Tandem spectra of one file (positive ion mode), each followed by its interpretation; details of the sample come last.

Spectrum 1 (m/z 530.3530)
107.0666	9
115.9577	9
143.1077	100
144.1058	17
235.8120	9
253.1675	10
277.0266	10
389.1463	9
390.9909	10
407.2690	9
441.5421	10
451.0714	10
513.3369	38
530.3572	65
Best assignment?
Unknown. Retention 4.3 min.

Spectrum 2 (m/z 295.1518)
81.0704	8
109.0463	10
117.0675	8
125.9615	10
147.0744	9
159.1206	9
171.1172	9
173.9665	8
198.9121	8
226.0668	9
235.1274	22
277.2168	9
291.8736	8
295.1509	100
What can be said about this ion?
Tentative composition C14H24NaO5+. A better scan would help confirm this. Retention 4.5 min.

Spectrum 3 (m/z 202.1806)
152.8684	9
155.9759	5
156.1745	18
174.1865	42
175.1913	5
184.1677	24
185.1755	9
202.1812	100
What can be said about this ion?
Losses from the precursor: CO to 174.1865, CH2O2 to 156.1745. Composition C11H24NO2+; not identified further. A better scan would help confirm this. Retention 4.4 min.

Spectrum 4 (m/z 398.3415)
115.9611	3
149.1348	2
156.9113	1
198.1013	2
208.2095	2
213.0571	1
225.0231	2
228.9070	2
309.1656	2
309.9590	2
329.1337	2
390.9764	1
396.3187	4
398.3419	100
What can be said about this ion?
Composition C27H44NO+; not identified further. A better scan would help confirm this. Retention 4.4 min.

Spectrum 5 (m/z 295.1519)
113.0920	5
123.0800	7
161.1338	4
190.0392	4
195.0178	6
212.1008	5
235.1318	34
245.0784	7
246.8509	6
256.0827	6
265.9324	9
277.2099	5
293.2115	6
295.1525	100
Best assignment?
Composition C14H24NaO5+; not identified further. A better scan would help confirm this. Retention 4.3 min.

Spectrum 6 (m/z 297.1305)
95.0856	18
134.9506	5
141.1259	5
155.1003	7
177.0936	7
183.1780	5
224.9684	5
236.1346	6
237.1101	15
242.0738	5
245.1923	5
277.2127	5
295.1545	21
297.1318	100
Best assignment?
Losses from the precursor: C2H4O2 to 237.1101. Tentative composition C13H22NaO6+. A better scan would help confirm this. Retention 4.3 min.

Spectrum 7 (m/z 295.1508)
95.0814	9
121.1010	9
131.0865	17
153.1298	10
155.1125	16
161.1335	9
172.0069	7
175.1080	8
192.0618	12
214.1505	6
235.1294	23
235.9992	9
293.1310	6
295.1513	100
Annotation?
Losses from the precursor: C2H4O2 to 235.1294. Composition C14H24NaO5+; not identified further. A better scan would help confirm this. Retention 4.3 min.

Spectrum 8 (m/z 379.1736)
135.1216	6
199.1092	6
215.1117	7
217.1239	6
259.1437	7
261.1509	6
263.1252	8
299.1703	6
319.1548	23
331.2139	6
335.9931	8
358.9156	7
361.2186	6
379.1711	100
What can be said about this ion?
Losses from the precursor: C6H12O6 to 199.1092. Tentative composition C18H28NaO7+. A better scan would help confirm this. Retention 4.5 min.

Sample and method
Species: Homo sapiens
Instrument: maXis impact HD
Study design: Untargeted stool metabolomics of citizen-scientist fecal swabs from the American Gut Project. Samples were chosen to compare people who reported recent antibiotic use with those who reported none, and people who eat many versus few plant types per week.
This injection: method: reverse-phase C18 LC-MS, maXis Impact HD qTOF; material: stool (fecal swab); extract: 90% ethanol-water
Data set: American Gut Phase 1 - Metabolomics
MassIVE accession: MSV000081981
